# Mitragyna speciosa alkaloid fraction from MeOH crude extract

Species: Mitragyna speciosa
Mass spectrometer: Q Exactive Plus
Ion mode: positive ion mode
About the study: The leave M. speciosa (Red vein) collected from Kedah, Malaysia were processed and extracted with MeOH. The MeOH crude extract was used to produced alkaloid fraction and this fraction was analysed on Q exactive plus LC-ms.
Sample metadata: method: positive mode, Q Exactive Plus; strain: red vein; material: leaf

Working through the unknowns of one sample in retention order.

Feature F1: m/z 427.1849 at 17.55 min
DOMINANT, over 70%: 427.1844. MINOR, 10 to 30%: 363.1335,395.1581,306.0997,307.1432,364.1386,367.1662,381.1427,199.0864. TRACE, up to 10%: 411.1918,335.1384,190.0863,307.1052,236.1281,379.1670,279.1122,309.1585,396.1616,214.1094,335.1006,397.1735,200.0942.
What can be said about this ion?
Candidate ion formulas, none certain: C23H27N2O6+ (84% of fragment height). Mass differences fit CH2O to 397.1735, CH4O to 395.1581, C2H6O to 381.1427.

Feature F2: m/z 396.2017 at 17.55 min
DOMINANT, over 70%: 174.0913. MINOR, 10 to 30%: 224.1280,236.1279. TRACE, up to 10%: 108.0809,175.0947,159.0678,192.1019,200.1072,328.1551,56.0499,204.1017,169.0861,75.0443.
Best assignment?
Tentative composition C23H27N2O4+. What was isolated is the M+1 isotope of that ion. Confidence 0.83.

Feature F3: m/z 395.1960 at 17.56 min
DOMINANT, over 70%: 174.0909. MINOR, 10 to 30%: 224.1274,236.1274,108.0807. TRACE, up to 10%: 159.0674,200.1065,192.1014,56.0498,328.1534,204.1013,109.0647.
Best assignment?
Ion C23H27N2O4+, likely [M+H]+ of C23H26N2O4; structure open. Confidence 0.82.
Annotated peaks: m/z 56.0498 C3H6N+ | m/z 108.0807 C7H10N+ | m/z 109.0647 C7H9O+ | m/z 174.0909 C11H12NO+ | m/z 192.1014 C11H14NO2+ | m/z 200.1065 C13H14NO+ loss of C10H13NO3 | m/z 204.1013 C12H14NO2+ loss of C11H13NO2 | m/z 224.1274 C12H18NO3+ loss of C11H9NO | m/z 236.1274 C13H18NO3+ loss of C10H9NO | m/z 328.1534 C19H22NO4+ loss of C4H5N

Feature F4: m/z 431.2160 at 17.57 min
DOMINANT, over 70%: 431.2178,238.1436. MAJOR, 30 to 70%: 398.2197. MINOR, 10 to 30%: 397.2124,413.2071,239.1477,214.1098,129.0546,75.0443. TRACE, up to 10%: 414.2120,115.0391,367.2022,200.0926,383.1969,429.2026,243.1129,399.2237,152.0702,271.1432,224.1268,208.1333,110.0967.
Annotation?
[M+H]+ of C23H30N2O6; a weak lead is CCC1CN2CCC3(OO)C(=Nc4cccc(OC)c43)C2CC1C(=COC)C(=O)OC or something close to it. Confidence 0.51.
Annotated peaks: m/z 75.0443 C3H7O2+ | m/z 110.0967 C7H12N+ | m/z 115.0391 C5H7O3+ | m/z 129.0546 C6H9O3+ | m/z 152.0702 C8H10NO2+ | m/z 200.0926 C9H14NO4+ | m/z 208.1333 C12H18NO2+ | m/z 214.1098 C13H14N2O+• | m/z 238.1436 C13H20NO3+ loss of C10H11NO3 | m/z 243.1129 C14H15N2O2+ loss of C9H16O4 | m/z 271.1432 C16H19N2O2+ loss of C7H12O4 | m/z 367.2022 C22H27N2O3+ loss of CH2O2 + H2O | m/z 383.1969 C22H27N2O4+ loss of CH4O2 | m/z 413.2071 C23H29N2O5+ loss of H2O | m/z 431.2178 precursor
Structure candidates for C23H30N2O6 [M+H]+, most likely first: CCC1CN2CCC3(OO)C(=Nc4cccc(OC)c43)C2CC1C(=COC)C(=O)OC (0.17) | other (0.83)

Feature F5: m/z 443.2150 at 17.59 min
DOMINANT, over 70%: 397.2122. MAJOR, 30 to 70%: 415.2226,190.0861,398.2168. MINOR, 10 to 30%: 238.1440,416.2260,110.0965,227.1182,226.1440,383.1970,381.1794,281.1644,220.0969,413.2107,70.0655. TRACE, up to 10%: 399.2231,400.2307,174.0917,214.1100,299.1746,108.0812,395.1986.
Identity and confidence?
Candidate ion formulas, none certain: C24H31N2O6+ (77% of fragment height). Mass differences fit C6H10O5 to 281.1644. Small ions: 110.0965 C7H12N+, 108.0812 C7H10N+, 70.0655 C4H8N+.

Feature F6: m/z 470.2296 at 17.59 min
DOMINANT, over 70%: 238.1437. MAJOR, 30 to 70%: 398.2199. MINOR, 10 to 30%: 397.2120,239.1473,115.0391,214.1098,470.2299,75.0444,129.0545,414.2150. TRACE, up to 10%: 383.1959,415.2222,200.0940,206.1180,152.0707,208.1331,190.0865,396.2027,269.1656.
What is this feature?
Tentative composition C25H32N3O6+. Confidence 0.88.
Annotated peaks: m/z 75.0444 C3H7O2+ | m/z 115.0391 C5H7O3+ | m/z 129.0545 C6H9O3+ | m/z 152.0707 C8H10NO2+ | m/z 190.0865 C11H12NO2+ | m/z 206.1180 C12H16NO2+ | m/z 208.1331 C12H18NO2+ | m/z 214.1098 C13H14N2O+• | m/z 238.1437 C13H20NO3+ | m/z 269.1656 C17H21N2O+ | m/z 383.1959 C22H27N2O4+ loss of C3H5NO2 | m/z 397.2120 C23H29N2O4+ loss of C2H3NO2 | m/z 398.2199 C23H30N2O4+• | m/z 414.2150 C23H30N2O5+• | m/z 415.2222 C23H31N2O5+ loss of C2HNO | m/z 470.2299 precursor

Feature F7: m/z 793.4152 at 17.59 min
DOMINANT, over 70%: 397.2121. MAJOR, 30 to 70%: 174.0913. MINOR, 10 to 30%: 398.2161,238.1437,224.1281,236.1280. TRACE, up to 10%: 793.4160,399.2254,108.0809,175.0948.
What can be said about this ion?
Tentative composition C46H57N4O8+. Confidence 0.84.
Annotated peaks: m/z 108.0809 C7H10N+ | m/z 174.0913 C11H12NO+ | m/z 224.1281 C12H18NO3+ | m/z 236.1280 C13H18NO3+ | m/z 238.1437 C13H20NO3+ | m/z 397.2121 C23H29N2O4+ | m/z 793.4160 precursor

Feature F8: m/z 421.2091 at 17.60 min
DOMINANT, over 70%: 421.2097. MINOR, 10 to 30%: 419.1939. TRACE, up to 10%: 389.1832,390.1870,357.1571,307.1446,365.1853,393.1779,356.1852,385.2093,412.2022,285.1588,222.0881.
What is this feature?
The ion is C23H30N2NaO4+.

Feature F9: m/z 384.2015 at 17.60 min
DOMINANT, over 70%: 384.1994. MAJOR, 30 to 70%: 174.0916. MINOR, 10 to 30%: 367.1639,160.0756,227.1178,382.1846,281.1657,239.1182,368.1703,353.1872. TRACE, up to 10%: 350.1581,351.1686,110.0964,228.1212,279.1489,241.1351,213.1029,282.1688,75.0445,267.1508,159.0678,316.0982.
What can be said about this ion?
Ion C22H27N2O4+, likely [M+H]+ of C22H26N2O4; structure open. What was isolated is the M+1 isotope of that ion. Confidence 0.72.

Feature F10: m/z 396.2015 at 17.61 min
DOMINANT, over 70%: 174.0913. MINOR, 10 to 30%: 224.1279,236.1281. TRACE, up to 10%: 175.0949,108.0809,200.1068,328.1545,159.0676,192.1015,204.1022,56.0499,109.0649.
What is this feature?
Tentative composition C23H27N2O4+. What was isolated is the M+1 isotope of that ion. Confidence 0.90.

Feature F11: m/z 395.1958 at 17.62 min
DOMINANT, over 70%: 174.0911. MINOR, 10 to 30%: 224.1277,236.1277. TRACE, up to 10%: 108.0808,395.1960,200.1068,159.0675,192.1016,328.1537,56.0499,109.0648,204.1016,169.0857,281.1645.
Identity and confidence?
Ion C23H27N2O4+, likely [M+H]+ of C23H26N2O4; structure open. Confidence 0.82.
Annotated peaks: m/z 56.0499 C3H6N+ | m/z 108.0808 C7H10N+ | m/z 109.0648 C7H9O+ | m/z 169.0857 C9H13O3+ | m/z 174.0911 C11H12NO+ | m/z 192.1016 C11H14NO2+ | m/z 200.1068 C13H14NO+ loss of C10H13NO3 | m/z 204.1016 C12H14NO2+ loss of C11H13NO2 | m/z 224.1277 C12H18NO3+ loss of C11H9NO | m/z 236.1277 C13H18NO3+ loss of C10H9NO | m/z 281.1645 C18H21N2O+ loss of C5H6O3 | m/z 328.1537 C19H22NO4+ loss of C4H5N | m/z 395.1960 precursor

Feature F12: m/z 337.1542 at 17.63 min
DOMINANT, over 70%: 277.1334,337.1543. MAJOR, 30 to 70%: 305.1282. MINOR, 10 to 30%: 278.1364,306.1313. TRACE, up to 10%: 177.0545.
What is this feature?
Ion C20H21N2O3+, likely [M+H]+ of C20H20N2O3; structure open. Confidence 0.82.
Annotated peaks: m/z 177.0545 C10H9O3+ loss of C10H12N2 | m/z 277.1334 C18H17N2O+ loss of C2H4O2 | m/z 305.1282 C19H17N2O2+ loss of CH4O | m/z 337.1543 precursor

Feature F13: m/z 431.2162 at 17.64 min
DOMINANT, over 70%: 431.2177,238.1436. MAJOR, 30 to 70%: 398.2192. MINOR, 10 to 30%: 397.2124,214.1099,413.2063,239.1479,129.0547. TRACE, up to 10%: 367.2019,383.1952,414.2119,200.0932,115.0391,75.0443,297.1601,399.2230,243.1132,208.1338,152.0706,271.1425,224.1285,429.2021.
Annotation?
[M+H]+ of C23H30N2O6; a weak lead is CCC1CN2CCC3(OO)C(=Nc4cccc(OC)c43)C2CC1C(=COC)C(=O)OC or something close to it. Confidence 0.51.
Annotated peaks: m/z 75.0443 C3H7O2+ | m/z 115.0391 C5H7O3+ | m/z 129.0547 C6H9O3+ | m/z 152.0706 C8H10NO2+ | m/z 208.1338 C12H18NO2+ | m/z 214.1099 C13H14N2O+• | m/z 224.1285 C12H18NO3+ | m/z 238.1436 C13H20NO3+ loss of C10H11NO3 | m/z 243.1132 C14H15N2O2+ loss of C9H16O4 | m/z 297.1601 C18H21N2O2+ loss of C5H10O4 | m/z 367.2019 C22H27N2O3+ loss of CH2O2 + H2O | m/z 383.1952 C22H27N2O4+ loss of CH4O2 | m/z 413.2063 C23H29N2O5+ loss of H2O | m/z 431.2177 precursor
Structure candidates for C23H30N2O6 [M+H]+, most likely first: CCC1CN2CCC3(OO)C(=Nc4cccc(OC)c43)C2CC1C(=COC)C(=O)OC (0.18) | other (0.82)

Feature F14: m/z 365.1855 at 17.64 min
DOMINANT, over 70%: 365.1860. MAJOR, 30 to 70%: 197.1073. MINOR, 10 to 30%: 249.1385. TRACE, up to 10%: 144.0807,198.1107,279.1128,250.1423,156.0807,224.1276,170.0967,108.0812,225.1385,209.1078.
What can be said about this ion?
Ion C22H25N2O3+, likely [M+H]+ of C22H24N2O3; structure open. Confidence 0.72.
Annotated peaks: m/z 108.0812 C7H10N+ | m/z 144.0807 C10H10N+ | m/z 156.0807 C11H10N+ | m/z 170.0967 C12H12N+ loss of C10H13NO3 | m/z 197.1073 C13H13N2+ loss of C9H12O3 | m/z 209.1078 C14H13N2+ loss of C8H12O3 | m/z 224.1276 C12H18NO3+ loss of C10H7N | m/z 225.1385 C15H17N2+ loss of C7H8O3 | m/z 249.1385 C17H17N2+ loss of C5H8O3 | m/z 279.1128 C17H15N2O2+ loss of C5H10O | m/z 365.1860 precursor

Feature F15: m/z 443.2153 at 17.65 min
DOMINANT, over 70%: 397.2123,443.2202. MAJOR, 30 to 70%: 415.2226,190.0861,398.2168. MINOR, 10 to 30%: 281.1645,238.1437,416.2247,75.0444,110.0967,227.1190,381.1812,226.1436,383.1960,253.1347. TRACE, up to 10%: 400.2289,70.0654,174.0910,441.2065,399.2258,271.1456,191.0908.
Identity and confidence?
Candidate ion formulas, none certain: C24H31N2O6+ (81% of fragment height). Mass differences fit CO to 415.2226, C2H4O2 to 383.1960, C6H10O5 to 281.1645. Small ions: 110.0967 C7H12N+, 75.0444 C3H7O2+, 70.0654 C4H8N+.
